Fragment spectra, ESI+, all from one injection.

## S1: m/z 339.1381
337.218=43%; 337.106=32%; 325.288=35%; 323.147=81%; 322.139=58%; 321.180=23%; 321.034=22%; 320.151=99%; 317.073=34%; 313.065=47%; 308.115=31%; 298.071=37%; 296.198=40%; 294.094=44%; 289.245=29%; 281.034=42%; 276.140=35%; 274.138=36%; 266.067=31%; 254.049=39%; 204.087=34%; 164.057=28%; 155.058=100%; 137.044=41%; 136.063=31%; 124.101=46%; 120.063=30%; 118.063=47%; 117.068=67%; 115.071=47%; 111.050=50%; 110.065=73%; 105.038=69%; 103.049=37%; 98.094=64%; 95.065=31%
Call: Fragments with one fitting formula: 120.063 C4H10NO3+, 98.094 C6H12N+. No confident formula. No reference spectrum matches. Retention time: 5.2 min.

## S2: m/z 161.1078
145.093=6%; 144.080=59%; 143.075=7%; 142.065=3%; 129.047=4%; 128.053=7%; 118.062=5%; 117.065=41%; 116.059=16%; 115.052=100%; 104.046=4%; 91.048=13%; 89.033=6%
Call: C10H13N2+; most likely C10H12N2 as [M+H]+. No structure assigned. (p = 0.85). Retention time: 5.4 min.
Peaks: 144.080 = C10H10N+ (loss of NH3); 115.052 = C9H7+ (loss of CH6N2)
Ranked candidates for C10H12N2 [M+H]+: 21% Tryptamine, NCCc1c[nH]c2ccccc12; 4% Anatabine, C1=CCC(c2cccnc2)NC1; 75% none of these

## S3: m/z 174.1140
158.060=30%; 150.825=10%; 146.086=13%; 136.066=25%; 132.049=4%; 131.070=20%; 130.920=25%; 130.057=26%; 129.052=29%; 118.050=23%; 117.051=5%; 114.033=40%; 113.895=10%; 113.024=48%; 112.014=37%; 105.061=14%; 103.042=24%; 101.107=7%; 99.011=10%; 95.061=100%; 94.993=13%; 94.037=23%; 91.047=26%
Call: Precursor loses C4H8 to 118.050. Fragments with one fitting formula: 95.061 C5H7N2+. No confident formula. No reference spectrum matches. Retention time: 5.6 min.

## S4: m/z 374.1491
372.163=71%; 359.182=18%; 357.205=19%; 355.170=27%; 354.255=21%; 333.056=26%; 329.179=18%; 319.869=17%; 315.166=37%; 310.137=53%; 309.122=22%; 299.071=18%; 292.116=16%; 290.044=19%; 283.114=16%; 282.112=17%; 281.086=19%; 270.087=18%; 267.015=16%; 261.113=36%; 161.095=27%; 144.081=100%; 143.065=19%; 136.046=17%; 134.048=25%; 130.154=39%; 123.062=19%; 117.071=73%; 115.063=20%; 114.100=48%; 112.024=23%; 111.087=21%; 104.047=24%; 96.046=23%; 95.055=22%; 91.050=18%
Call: Fragments with one fitting formula: 144.081 C10H10N+, 114.100 C5H12N3+. No confident formula. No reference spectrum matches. Retention time: 5.7 min.

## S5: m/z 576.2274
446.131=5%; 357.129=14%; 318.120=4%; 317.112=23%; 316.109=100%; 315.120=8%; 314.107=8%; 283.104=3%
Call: Formula candidates: C25H38NO14+ (score 0.31, explains 97%). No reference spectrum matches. Retention time: 5.8 min.

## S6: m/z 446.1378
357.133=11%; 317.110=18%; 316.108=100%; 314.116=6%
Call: Formula candidates: C21H24N3O6S+ (score 0.19, explains 87%). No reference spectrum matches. Retention time: 5.8 min.

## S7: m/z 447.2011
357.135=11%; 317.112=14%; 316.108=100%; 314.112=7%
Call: Formula candidates: C24H31O8+ (score 0.45, explains 88%). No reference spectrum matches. Retention time: 5.8 min.

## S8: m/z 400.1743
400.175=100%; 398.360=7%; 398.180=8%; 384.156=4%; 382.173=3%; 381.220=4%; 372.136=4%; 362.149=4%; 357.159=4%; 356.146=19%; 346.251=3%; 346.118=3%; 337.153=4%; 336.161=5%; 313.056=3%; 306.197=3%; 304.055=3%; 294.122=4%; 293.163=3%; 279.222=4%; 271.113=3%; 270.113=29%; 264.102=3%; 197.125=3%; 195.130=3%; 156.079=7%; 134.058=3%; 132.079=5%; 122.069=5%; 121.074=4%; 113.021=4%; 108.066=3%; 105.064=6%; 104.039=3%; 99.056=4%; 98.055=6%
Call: Fragments with one fitting formula: 105.064 C3H9N2O2+, 99.056 C4H7N2O+. No confident formula. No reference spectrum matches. Retention time: 6.0 min.

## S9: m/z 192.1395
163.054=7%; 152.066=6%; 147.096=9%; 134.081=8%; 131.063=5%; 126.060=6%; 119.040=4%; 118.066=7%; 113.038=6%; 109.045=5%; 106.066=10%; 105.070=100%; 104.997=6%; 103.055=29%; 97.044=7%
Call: Ion formula probably C12H18NO+. (p = 0.55). Retention time: 6.0 min.
Peaks: 118.066 = C8H8N+ (loss of C4H10O); 106.066 = C7H8N+ (loss of C5H10O); 105.070 = C8H9+ (loss of C4H9NO); 103.055 = C8H7+ (loss of C4H11NO)
Ranked candidates for C12H17NO [M+H]+: 14% C4 0 N-Acyl 2-phenylethylamine, CCCC(=O)NCCc1ccccc1; 6% N-Phenethylisobutyramide, CC(C)C(=O)NCCc1ccccc1; 80% none of these

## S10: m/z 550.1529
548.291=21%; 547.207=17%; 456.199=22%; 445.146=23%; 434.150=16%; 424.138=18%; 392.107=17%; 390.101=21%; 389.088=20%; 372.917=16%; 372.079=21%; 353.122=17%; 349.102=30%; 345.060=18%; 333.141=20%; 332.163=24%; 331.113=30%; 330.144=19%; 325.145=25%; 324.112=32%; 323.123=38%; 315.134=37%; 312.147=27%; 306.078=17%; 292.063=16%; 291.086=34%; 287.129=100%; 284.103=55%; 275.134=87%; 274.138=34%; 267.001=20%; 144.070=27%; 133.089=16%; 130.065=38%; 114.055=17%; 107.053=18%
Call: Fragments with one fitting formula: 114.055 C5H8NO2+. Formula candidates: C18H33NO16P+ (score 0.25, explains 92%). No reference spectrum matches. Retention time: 6.1 min.

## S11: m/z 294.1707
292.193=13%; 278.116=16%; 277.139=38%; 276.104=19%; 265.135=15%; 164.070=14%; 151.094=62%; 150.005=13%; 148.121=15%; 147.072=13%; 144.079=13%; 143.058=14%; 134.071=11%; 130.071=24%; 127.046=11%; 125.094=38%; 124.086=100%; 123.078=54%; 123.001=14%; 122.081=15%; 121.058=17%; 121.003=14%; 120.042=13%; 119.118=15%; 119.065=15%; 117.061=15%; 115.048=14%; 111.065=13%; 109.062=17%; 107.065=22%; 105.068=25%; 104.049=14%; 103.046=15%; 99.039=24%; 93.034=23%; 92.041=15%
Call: Fragments with one fitting formula: 119.118 C5H15N2O+. No confident formula. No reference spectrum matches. Retention time: 6.4 min.

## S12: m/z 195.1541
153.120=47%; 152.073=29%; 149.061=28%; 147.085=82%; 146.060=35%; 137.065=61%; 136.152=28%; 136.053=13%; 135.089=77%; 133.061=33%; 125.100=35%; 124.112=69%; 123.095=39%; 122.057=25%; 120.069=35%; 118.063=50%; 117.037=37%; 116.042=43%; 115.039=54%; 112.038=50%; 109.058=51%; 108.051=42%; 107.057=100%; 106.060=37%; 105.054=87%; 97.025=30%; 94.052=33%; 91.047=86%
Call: No confident formula. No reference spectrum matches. Retention time: 6.4 min.

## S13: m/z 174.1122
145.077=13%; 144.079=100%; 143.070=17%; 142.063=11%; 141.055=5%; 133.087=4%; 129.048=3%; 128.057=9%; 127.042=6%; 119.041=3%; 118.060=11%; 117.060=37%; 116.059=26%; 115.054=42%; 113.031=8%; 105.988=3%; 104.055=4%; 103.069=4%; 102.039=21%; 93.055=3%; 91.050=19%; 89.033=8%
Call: Ion formula probably C8H16NO3+. Some main peaks are unassigned, so the spectrum may be mixed. Retention time: 6.5 min.

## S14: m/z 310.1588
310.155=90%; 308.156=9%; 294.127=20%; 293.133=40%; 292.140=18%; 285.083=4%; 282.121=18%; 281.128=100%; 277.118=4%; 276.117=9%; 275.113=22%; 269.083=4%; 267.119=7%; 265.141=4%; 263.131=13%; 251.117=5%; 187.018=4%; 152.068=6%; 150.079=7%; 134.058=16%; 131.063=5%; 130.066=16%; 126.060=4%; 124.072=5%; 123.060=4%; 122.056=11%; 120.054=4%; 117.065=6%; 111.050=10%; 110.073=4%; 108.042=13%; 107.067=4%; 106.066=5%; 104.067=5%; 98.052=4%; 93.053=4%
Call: C18H20N3O2+; most likely C18H19N3O2 as [M+H]+. No structure assigned. A better scan would help confirm this. (p = 0.71). Retention time: 6.6 min.
Peaks: 310.155 = precursor; 292.140 = C18H18N3O+ (loss of H2O); 282.121 = C16H16N3O2+ (loss of C2H4); 281.128 = C17H17N2O2+ (loss of CH3N); 251.117 = C16H15N2O+ (loss of C2H5NO); 134.058 = C8H8NO+; 130.066 = C9H8N+; 117.065 = C4H9N2O2+; 106.066 = C7H8N+

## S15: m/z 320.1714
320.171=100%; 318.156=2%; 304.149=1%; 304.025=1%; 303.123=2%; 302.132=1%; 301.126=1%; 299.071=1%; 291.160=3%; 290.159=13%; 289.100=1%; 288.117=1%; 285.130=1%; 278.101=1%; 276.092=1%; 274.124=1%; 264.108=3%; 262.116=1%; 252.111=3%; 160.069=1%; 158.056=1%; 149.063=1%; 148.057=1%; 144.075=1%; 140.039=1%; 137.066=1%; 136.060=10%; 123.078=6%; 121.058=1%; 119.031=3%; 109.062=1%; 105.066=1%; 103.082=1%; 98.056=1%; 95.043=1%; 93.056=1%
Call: Precursor loses CH2O to 290.159, C4H8 to 264.108. No confident formula. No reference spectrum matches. Retention time: 6.6 min.

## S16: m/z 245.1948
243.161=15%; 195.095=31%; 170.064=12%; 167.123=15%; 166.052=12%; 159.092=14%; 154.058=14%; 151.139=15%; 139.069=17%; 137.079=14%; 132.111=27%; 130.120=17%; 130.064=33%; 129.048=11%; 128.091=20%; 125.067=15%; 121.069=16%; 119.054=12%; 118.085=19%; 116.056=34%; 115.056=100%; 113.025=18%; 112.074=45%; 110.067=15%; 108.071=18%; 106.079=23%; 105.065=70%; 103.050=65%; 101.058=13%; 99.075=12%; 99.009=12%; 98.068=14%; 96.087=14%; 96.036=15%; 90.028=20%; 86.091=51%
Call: Fragments with one fitting formula: 132.111 C5H14N3O+, 118.085 C5H12NO2+. No confident formula. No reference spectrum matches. Retention time: 6.6 min.

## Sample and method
Species: Bacillus
Instrument: micrOTOF-Q II
Preparation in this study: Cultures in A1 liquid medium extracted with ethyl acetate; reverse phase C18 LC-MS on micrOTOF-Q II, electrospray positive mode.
Material: bacterial culture extract
Insecticidal activity class: C
Setting: marine, Antarctica
Extract: ethyl acetate
Medium: A1 liquid medium
Method: C18 reverse phase, ESI positive, micrOTOF-Q II
Dataset: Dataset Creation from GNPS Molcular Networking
Keywords: Marine, Bacteria
